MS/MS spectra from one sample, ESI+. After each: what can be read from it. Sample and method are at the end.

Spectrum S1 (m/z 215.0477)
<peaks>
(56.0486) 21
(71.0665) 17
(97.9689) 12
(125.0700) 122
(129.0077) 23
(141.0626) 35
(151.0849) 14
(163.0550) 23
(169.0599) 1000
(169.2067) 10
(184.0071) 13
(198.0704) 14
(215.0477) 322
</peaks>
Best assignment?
Tentative composition C8H11N2O3S+. tR 0.7 min.
Assigned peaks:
- 125.0700 = C6H9N2O+ (loss of C2H2O2S)
- 169.0599 = C7H9N2O3+ (loss of CH2S)
- 215.0477 = C8H11N2O3S+ (precursor)

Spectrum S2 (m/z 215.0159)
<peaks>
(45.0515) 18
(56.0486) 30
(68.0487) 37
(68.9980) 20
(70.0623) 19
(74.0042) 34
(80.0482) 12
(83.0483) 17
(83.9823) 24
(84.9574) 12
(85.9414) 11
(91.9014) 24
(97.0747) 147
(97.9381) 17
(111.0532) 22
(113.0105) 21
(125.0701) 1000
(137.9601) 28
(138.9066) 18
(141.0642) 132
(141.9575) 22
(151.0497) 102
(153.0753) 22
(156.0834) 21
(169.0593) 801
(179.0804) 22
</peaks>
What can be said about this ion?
Tentative composition C6H8NaO7+. A better scan would help confirm this. Some main peaks are unassigned, so the spectrum may be mixed. tR 0.7 min.

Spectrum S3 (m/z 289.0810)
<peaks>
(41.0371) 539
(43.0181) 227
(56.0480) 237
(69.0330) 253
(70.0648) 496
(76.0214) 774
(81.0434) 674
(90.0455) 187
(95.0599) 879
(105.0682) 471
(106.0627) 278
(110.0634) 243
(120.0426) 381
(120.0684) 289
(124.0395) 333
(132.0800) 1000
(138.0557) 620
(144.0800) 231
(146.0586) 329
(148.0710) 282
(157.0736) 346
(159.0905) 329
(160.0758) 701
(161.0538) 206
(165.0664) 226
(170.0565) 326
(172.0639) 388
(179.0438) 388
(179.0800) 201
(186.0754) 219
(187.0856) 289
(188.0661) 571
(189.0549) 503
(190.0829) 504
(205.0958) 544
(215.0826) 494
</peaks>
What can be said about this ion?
Ion formula C14H13N2O5+; adduct and structure open. A better scan would help confirm this. tR 0.7 min.
Assigned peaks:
- 41.0371 = C3H5+
- 43.0181 = C2H3O+
- 56.0480 = C3H6N+
- 69.0330 = C4H5O+
- 70.0648 = C4H8N+
- 81.0434 = C4H5N2+
- 95.0599 = C5H7N2+
- 105.0682 = C8H9+
- 120.0426 = C7H6NO+
- 124.0395 = C6H6NO2+
- 132.0800 = C9H10N+
- 138.0557 = C7H8NO2+
- 144.0800 = C10H10N+
- 146.0586 = C9H8NO+
- 159.0905 = C10H11N2+
- 160.0758 = C10H10NO+
- 165.0664 = C8H9N2O2+
- 179.0438 = C8H7N2O3+
- 187.0856 = C11H11N2O+
- 189.0549 = C11H9O3+
- 205.0958 = C11H13N2O2+ (loss of C3O3)
- 215.0826 = C12H11N2O2+ (loss of C2H2O3)

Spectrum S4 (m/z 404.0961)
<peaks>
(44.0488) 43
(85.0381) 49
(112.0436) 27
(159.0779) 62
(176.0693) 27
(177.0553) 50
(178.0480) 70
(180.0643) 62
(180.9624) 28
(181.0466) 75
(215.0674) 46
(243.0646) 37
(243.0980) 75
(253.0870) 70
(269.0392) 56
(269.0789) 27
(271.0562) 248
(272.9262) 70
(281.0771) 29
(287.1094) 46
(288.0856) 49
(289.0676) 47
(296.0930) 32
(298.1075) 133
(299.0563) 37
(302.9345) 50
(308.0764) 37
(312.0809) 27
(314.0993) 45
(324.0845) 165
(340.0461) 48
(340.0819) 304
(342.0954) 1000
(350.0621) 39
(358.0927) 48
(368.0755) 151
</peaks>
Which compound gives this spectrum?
Likely metal adduct ion. tR 0.7 min.

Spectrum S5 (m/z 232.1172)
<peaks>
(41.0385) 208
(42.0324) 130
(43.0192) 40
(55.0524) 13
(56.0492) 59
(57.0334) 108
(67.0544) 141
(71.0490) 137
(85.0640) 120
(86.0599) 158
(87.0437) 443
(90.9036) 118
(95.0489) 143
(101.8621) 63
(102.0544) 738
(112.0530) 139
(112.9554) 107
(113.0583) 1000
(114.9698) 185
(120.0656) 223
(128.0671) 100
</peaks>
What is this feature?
Ion C10H18NO5+, likely [M+H]+ of C10H17NO5; structure open. tR 0.8 min.
Assigned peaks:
- 41.0385 = C3H5+
- 42.0324 = C2H4N+
- 56.0492 = C3H6N+
- 57.0334 = C3H5O+
- 67.0544 = C5H7+
- 71.0490 = C4H7O+
- 85.0640 = C5H9O+
- 86.0599 = C4H8NO+
- 87.0437 = C4H7O2+
- 95.0489 = C6H7O+
- 102.0544 = C4H8NO2+
- 113.0583 = C6H9O2+
- 120.0656 = C4H10NO3+
Candidates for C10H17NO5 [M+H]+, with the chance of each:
- 18% CC(=CC(=O)N(O)CCCC(=O)O)CCO (in silico)
- 82% something else

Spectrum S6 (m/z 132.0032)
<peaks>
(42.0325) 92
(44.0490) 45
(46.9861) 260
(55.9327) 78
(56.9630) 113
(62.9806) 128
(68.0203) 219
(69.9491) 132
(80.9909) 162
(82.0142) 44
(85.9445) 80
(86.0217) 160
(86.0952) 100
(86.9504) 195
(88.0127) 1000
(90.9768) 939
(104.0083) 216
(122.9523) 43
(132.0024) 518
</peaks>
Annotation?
Likely inorganic or metal-containing ion. A better scan would help confirm this. tR 0.9 min.

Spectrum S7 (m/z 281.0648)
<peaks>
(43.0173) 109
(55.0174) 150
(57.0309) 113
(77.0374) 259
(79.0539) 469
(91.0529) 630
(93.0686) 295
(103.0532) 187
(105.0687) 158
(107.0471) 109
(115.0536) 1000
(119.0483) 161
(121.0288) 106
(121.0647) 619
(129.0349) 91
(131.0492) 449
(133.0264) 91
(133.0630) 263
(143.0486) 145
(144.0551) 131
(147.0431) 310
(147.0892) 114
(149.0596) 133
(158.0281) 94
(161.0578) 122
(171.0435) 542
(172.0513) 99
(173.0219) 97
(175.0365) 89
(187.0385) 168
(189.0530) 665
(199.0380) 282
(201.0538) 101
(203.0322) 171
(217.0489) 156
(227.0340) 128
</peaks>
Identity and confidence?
Ion C13H13O7+, likely [M+H]+ of C13H12O7; structure open. tR 1.0 min.
Assigned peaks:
- 43.0173 = C2H3O+
- 55.0174 = C3H3O+
- 77.0374 = C6H5+
- 79.0539 = C6H7+
- 91.0529 = C7H7+
- 93.0686 = C7H9+
- 103.0532 = C8H7+
- 105.0687 = C8H9+
- 107.0471 = C7H7O+
- 115.0536 = C9H7+
- 119.0483 = C8H7O+
- 121.0288 = C7H5O2+
- 121.0647 = C8H9O+
- 129.0349 = C9H5O+
- 131.0492 = C9H7O+
- 133.0264 = C8H5O2+
- 133.0630 = C9H9O+
- 143.0486 = C10H7O+
- 147.0431 = C9H7O2+
- 149.0596 = C9H9O2+
- 161.0578 = C10H9O2+
- 171.0435 = C11H7O2+
- 175.0365 = C10H7O3+
- 187.0385 = C11H7O3+ (loss of C2H6O4)
- 189.0530 = C11H9O3+ (loss of C2H4O4)
- 199.0380 = C12H7O3+ (loss of CH6O4)
- 201.0538 = C12H9O3+ (loss of CH4O4)
- 203.0322 = C11H7O4+ (loss of C2H6O3)
- 217.0489 = C12H9O4+ (loss of CH2O2 + H2O)
- 227.0340 = C13H7O4+ (loss of 3 H2O)

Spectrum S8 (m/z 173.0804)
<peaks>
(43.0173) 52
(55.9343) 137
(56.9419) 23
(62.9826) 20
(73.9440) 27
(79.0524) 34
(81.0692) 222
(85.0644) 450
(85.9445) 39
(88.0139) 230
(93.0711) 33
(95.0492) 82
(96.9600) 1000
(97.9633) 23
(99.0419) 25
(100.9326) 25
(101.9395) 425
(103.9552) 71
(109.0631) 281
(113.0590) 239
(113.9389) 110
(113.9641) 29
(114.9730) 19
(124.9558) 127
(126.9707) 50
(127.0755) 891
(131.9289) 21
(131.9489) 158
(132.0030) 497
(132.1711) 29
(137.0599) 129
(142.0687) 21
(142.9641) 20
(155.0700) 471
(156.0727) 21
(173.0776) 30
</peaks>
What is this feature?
Ion C8H13O4+, likely [M+H]+ of C8H12O4; structure open. tR 1.1 min.
Assigned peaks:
- 43.0173 = C2H3O+
- 81.0692 = C6H9+ (loss of C2H4O4)
- 85.0644 = C5H9O+ (loss of C3H4O3)
- 95.0492 = C6H7O+ (loss of C2H6O3)
- 109.0631 = C7H9O+ (loss of CH2O2 + H2O)
- 113.0590 = C6H9O2+ (loss of C2H4O2)
- 127.0755 = C7H11O2+ (loss of CH2O2)
- 137.0599 = C8H9O2+ (loss of 2 H2O)
- 155.0700 = C8H11O3+ (loss of H2O)

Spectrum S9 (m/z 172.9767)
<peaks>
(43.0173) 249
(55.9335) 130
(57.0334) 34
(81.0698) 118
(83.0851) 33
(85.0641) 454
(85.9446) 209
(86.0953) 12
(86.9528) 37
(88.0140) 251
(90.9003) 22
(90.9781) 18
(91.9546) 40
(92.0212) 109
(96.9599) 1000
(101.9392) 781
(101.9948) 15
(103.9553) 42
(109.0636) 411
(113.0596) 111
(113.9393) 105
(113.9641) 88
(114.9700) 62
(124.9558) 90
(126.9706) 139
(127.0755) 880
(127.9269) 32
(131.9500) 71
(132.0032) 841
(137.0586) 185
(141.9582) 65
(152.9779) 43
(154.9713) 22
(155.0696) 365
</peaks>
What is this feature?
Likely inorganic or metal-containing ion. tR 1.1 min.

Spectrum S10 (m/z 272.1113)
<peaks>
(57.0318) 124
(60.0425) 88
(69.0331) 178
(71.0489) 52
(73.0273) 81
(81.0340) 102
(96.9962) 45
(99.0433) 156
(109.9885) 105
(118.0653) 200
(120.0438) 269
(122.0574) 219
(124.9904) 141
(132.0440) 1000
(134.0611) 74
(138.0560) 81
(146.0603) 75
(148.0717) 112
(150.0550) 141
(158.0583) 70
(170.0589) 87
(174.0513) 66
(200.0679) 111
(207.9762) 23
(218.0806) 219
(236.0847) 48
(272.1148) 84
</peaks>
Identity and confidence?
Likely O=C(O)c1ccccc1NCC(O)C(O)C(O)CO (C12H17NO6, [M+H]+). Likely class: Benzene and substituted derivatives. tR 1.1 min.
Assigned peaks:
- 57.0318 = C3H5O+
- 60.0425 = C2H6NO+
- 69.0331 = C4H5O+
- 71.0489 = C4H7O+
- 73.0273 = C3H5O2+
- 81.0340 = C5H5O+
- 99.0433 = C5H7O2+
- 109.9885 = C4NO3+
- 118.0653 = C8H8N+
- 120.0438 = C7H6NO+
- 132.0440 = C8H6NO+
- 134.0611 = C8H8NO+
- 138.0560 = C7H8NO2+
- 146.0603 = C9H8NO+
- 150.0550 = C8H8NO2+
- 158.0583 = C10H8NO+
- 170.0589 = C11H8NO+
- 218.0806 = C12H12NO3+ (loss of 3 H2O)
- 272.1148 = C12H18NO6+ (precursor)
Candidates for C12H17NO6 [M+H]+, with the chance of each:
- 70% O=C(O)c1ccccc1NCC(O)C(O)C(O)CO
- 30% something else

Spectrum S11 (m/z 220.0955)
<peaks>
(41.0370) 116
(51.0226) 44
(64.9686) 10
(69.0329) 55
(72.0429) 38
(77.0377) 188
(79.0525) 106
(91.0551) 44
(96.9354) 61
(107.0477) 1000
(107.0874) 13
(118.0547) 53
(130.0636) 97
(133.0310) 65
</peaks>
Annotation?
Tentative composition C12H14NO3+. A better scan would help confirm this. tR 1.1 min.
Assigned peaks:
- 41.0370 = C3H5+
- 51.0226 = C4H3+
- 69.0329 = C4H5O+
- 77.0377 = C6H5+
- 79.0525 = C6H7+
- 91.0551 = C7H7+
- 107.0477 = C7H7O+
- 130.0636 = C9H8N+ (loss of C3H6O3)

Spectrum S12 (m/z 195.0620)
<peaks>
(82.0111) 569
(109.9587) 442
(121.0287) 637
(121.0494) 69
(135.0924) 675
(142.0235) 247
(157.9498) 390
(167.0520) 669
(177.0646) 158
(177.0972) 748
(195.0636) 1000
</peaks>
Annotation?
Tentative composition C8H12NaO4+. Another ion of the same compound would help confirm this. Some main peaks are unassigned, so the spectrum may be mixed. tR 1.1 min.

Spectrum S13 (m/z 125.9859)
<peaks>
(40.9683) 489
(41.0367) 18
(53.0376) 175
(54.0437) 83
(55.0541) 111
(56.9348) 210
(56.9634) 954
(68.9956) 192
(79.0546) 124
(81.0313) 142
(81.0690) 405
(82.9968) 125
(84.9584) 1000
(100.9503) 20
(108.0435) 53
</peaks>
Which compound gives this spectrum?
Likely inorganic or metal-containing ion. tR 1.2 min.

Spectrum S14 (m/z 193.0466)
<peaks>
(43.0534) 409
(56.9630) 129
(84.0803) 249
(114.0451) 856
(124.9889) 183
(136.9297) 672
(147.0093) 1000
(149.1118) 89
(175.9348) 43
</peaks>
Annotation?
Fragments with one fitting formula: 43.0534 C3H7+. tR 1.2 min.

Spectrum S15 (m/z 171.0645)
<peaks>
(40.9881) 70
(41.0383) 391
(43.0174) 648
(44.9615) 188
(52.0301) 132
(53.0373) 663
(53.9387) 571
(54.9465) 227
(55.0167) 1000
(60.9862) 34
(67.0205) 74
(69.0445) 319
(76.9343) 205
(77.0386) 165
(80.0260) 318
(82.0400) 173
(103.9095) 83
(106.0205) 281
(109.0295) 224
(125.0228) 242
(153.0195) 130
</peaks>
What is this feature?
Ion C8H11O4+, likely [M+H]+ of C8H10O4; structure open. tR 1.2 min.
Assigned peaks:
- 41.0383 = C3H5+
- 43.0174 = C2H3O+
- 53.0373 = C4H5+
- 55.0167 = C3H3O+
- 77.0386 = C6H5+ (loss of C2H6O4)
- 109.0295 = C6H5O2+ (loss of C2H6O2)
- 125.0228 = C6H5O3+ (loss of C2H6O)
Candidates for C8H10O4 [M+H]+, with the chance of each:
- 22% poly(ethylene glycol diacrylate), C=CC(=O)OCCOC(=O)C=C
- 78% something else

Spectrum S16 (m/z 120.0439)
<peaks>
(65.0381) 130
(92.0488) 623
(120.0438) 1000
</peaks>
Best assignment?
Likely 2-Aminobenzoic acid, Nc1ccccc1C(=O)O (C7H7NO2, [M+H-H2O]+). tR 1.3 min.
Assigned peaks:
- 65.0381 = C5H5+ (loss of C2HNO)
- 92.0488 = C6H6N+ (loss of CO)
- 120.0438 = C7H6NO+ (precursor)
Candidates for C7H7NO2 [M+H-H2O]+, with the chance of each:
- 78% 2-Aminobenzoic acid, Nc1ccccc1C(=O)O
- 22% something else

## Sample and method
Source: Penicillium atrosanguineum
Mass spectrometer: 6545 Q-TOF LC/MS
Study design: Wild type Penicillium species were grown on different media to find what triggers production of the pigment phoenicin. Runs cover several media for P. atrosanguineum, and CY30 versus CY90 media for four species.
Preparation in this study: Cultures grown 11 days at 25 C, extracted with methanol or diluted in acetonitrile, analysed by LC-MS on an Agilent 6545 Q-TOF.
This injection: extract: methanol 1:1; genotype: wild type; time: 11 days; medium: liquid CYA; strain: 34669
Title: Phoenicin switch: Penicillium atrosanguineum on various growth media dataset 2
